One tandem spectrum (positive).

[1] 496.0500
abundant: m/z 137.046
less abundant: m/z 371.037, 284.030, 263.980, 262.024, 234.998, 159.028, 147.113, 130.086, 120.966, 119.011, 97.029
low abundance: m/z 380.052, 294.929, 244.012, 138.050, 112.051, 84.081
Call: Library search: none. No confident formula. By mass alone: 147.113 C6H15N2O2+, 137.046 C5H5N4O+, 130.086 C6H12NO2+, 97.029 C5H5O2+. Observed at 19 s.

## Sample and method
Species: Mus musculus
Acquired on: Q Exactive
This injection: material: colon; method: reverse phase C18, positive ESI, Q Exactive; extract: methanol-water (1:1)
Project: ABX 3D Mouse Plates 1-16
